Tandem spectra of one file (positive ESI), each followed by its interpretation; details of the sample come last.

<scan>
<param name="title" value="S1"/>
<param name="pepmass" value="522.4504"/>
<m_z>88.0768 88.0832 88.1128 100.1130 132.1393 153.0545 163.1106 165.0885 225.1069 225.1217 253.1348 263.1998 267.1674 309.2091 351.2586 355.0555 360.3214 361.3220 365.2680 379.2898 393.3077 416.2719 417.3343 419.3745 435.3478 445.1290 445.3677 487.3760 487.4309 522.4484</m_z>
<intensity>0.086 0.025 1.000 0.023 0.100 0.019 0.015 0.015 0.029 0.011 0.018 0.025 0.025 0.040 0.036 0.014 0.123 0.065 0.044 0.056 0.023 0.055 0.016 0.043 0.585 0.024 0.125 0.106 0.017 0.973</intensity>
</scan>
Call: Candidate ion formulas, none certain: C32H60NO4+ (score 0.76, explains 59%). If C32H60NO4+: fragment formulas: 445.3677 C29H49O3+, 435.3478 C27H47O4+, 365.2680 C22H37O4+. RT 269 s.

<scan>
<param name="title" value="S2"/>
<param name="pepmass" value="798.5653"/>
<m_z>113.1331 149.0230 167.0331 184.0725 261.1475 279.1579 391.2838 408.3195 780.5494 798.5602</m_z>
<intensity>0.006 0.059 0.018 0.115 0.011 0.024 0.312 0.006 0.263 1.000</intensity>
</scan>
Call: Peaks explained: 391.2838 C24H39O4+, 184.0725 C5H15NO4P+. C44H81NO9P+; most likely C44H80NO9P as [M+H]+. No structure assigned. Estimated probability 0.90. RT 269 s.

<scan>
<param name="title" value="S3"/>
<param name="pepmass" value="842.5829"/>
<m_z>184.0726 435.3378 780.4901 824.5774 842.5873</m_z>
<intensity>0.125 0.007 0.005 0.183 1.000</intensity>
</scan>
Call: Ion formula probably C46H85NO10P+. This scan alone may not settle the call. Estimated probability 0.66. RT 270 s.

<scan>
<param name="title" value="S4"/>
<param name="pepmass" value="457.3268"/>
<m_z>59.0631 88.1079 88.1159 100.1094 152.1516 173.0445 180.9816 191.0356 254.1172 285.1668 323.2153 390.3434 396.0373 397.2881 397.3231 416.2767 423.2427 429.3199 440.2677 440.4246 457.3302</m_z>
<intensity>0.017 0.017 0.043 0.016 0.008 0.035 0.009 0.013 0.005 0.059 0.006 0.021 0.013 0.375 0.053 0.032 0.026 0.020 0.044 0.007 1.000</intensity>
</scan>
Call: Ion formula probably C27H46NaO4+. Another ion of the same compound would help confirm this. RT 271 s.

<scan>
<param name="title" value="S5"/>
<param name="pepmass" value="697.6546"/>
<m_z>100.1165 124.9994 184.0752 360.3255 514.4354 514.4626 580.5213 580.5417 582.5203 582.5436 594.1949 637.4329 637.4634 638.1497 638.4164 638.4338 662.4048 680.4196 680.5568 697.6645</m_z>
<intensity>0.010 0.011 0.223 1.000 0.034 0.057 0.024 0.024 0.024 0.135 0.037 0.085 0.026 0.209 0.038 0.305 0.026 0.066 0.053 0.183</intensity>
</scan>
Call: Ion formula probably C44H86N2NaO2+. This scan alone may not settle the call. Estimated probability 0.83. RT 272 s.

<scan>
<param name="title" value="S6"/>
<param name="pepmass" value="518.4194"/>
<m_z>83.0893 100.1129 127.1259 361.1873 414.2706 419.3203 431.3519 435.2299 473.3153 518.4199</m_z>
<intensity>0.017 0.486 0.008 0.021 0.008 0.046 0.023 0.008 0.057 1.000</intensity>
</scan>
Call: Candidate ion formulas, none certain: C32H56NO4+ (score 0.49, explains 58%). By mass alone: 100.1129 C6H14N+. RT 276 s.

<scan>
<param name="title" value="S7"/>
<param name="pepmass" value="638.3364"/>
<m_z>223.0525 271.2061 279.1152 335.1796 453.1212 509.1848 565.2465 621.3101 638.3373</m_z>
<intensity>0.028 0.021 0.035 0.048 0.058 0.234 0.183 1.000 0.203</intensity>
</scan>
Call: Fragments: 621.3101 C33H51O7P2+, 565.2465 C29H43O7P2+, 509.1848 C25H35O7P2+, 453.1212 C21H27O7P2+. Ion formula probably C33H54NO7P2+. Estimated probability 0.59. RT 281 s.
Possible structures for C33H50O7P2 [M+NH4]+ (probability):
- CC(C)(C)c1ccc(OP2OCC3(CO2)COP(=O)(Oc2ccc(C(C)(C)C)cc2C(C)(C)C)OC3)c(C(C)(C)C)c1 39%
- something else 61%

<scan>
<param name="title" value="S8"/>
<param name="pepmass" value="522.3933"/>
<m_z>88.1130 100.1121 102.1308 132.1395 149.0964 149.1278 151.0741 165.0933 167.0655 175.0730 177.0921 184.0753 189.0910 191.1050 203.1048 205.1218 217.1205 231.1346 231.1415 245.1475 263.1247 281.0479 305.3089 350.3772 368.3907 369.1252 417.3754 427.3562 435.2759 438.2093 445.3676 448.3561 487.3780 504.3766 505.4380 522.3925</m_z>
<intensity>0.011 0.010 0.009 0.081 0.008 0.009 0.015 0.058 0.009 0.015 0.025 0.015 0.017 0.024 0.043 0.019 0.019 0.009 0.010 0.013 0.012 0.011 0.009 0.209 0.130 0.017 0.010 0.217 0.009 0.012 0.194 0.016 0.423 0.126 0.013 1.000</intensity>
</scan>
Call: A weak lead: LPE O-22:1, C27H56NO6P, [M+H]+. This scan alone may not settle the call. Estimated probability 0.57. RT 284 s.

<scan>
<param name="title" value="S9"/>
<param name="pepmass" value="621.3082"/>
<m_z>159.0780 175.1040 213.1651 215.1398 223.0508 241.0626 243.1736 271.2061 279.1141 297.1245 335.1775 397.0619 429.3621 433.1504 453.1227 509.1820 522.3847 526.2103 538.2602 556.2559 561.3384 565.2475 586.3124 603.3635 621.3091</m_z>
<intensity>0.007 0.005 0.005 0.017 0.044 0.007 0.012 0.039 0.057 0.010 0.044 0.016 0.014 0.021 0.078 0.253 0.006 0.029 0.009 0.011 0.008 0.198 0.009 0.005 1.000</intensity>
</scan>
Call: Assigned ions: 565.2475 C29H43O7P2+, 453.1227 C21H27O7P2+, 335.1775 C19H28O3P+, 271.2061 C19H27O+. C33H51O7P2+; most likely C33H50O7P2 as [M+H]+. No structure assigned. Likely class: Benzene and substituted derivatives. Estimated probability 0.92. RT 284 s.
Possible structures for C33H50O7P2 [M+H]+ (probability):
- CC(C)(C)c1ccc(OP2OCC3(CO2)COP(=O)(Oc2ccc(C(C)(C)C)cc2C(C)(C)C)OC3)c(C(C)(C)C)c1 30%
- CC(C)(C)c1ccc(OP2(=O)OCC3(CO2)COP(=O)(c2ccc(C(C)(C)C)cc2C(C)(C)C)OC3)c(C(C)(C)C)c1 (in silico) 4%
- something else 66%

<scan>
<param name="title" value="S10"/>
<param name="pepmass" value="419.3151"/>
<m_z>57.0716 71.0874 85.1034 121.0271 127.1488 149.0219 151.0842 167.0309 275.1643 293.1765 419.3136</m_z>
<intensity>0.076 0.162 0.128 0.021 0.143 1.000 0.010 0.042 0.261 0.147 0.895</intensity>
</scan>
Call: Ion formula C26H43O4+; adduct and structure open. This scan alone may not settle the call. RT 286 s.

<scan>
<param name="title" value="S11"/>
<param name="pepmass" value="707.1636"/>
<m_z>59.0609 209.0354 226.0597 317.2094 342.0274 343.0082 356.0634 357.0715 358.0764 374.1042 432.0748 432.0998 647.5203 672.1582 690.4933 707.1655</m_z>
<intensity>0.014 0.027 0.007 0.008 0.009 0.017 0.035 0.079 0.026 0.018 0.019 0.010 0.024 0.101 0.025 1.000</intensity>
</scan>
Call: Candidate ion formulas, none certain: C22H36N4O20P+ (score 0.11, explains 87%). By mass alone: 59.0609 C2H7N2+. RT 288 s.

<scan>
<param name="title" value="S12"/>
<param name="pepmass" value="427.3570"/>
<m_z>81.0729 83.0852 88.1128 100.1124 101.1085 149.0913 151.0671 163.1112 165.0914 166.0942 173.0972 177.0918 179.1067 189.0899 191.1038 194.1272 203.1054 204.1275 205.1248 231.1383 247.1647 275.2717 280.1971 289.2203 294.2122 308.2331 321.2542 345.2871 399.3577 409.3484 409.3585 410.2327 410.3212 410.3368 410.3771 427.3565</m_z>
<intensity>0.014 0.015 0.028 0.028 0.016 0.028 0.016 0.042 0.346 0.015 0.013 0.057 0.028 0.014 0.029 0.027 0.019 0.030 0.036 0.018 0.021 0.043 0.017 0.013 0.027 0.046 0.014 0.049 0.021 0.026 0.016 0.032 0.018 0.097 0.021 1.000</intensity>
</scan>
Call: Fragment formulas: 179.1067 C11H15O2+, 177.0918 C11H13O2+, 165.0914 C10H13O2+, 163.1112 C11H15O+. C29H47O2+; most likely C29H46O2 as [M+H]+. No structure assigned. Likely class: Prenol lipids. Estimated probability 0.86. RT 291 s.
Possible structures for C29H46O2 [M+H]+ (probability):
- CC(C)=CCCC(C)=CCCC(C)CCCC1(C)CCc2c(C)c(O)c(C)c(C)c2O1 34%
- Cc1c(C)c2c(c(C)c1O)CCC(C)(CCCC(C)CC=CC(C)C=CCC(C)C)O2 22%
- C=CC(C(C)CCC=C(C)CCCC(C)C)C1(C)CCc2c(C)c(O)c(C)c(C)c2O1 6%
- CC(C)=CCCC(C)CCCC(C)=CCCC1(C)CCc2c(C)c(O)c(C)c(C)c2O1 (in silico) 3%
- something else 35%

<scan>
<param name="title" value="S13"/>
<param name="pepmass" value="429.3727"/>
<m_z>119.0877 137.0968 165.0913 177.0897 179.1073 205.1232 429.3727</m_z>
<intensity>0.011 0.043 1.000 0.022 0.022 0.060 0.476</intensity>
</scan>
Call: Peaks explained: 205.1232 C13H17O2+, 165.0913 C10H13O2+, 137.0968 C9H13O+. C29H49O2+; most likely C29H48O2 as [M+H]+. No structure assigned. Estimated probability 0.84. RT 291 s.
Possible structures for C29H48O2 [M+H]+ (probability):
- Cc1c(C)c2c(c(C)c1O)CCC(C)(C=CCC(C)CCCC(C)CCCC(C)C)O2 19%
- Cc1c(C)c2c(c(C)c1O)CCC(C)(CCCC(C)CCCC(C)CCC1CC1C)O2 5%
- C=C(C)C(CCC(C)CCCC(C)C)CCC1(C)CCc2c(C)c(O)c(C)c(C)c2O1 4%
- CCCCCCCCCCCCCC=CCC1(C)CCc2c(C)c(O)c(C)c(C)c2O1 3%
- something else 69%

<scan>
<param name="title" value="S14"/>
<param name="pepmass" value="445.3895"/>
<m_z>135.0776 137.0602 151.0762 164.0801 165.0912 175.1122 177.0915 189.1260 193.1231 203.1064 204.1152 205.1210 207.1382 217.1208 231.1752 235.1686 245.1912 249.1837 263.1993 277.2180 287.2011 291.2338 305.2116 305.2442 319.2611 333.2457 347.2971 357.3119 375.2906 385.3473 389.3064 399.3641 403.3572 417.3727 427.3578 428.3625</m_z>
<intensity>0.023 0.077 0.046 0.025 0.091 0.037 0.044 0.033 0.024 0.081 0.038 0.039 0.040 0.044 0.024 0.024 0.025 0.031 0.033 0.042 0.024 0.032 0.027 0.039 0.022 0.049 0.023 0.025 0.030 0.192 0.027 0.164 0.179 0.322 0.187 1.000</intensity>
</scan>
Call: Candidate ion formulas, none certain: C27H49N4O+ (score 0.70, explains 65%). Top candidate: [M+H]+ of C27H48N4O. Neutral losses: NH3 to 428.3625. RT 291 s.

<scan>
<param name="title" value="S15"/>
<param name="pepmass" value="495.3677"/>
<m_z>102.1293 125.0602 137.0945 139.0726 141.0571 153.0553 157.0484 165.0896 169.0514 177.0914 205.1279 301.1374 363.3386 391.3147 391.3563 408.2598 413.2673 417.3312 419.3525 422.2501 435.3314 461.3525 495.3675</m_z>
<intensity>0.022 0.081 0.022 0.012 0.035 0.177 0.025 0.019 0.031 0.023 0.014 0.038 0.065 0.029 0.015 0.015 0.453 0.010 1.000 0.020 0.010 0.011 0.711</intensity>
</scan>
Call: Ion formula probably C29H51O6+. Another ion of the same compound would help confirm this. Estimated probability 0.62. RT 291 s.

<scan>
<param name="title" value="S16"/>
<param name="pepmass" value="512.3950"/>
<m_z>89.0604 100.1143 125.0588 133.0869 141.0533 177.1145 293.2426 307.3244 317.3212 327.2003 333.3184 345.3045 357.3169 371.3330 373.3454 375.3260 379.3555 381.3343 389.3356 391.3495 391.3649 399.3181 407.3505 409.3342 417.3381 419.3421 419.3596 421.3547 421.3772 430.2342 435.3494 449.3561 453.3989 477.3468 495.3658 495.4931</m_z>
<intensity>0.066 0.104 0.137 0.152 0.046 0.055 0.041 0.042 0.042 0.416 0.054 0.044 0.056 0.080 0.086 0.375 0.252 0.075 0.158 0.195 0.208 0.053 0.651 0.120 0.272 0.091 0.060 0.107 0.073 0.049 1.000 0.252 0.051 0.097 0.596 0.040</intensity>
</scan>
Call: Ion formula probably C29H54NO6+. Estimated probability 0.69. RT 291 s.

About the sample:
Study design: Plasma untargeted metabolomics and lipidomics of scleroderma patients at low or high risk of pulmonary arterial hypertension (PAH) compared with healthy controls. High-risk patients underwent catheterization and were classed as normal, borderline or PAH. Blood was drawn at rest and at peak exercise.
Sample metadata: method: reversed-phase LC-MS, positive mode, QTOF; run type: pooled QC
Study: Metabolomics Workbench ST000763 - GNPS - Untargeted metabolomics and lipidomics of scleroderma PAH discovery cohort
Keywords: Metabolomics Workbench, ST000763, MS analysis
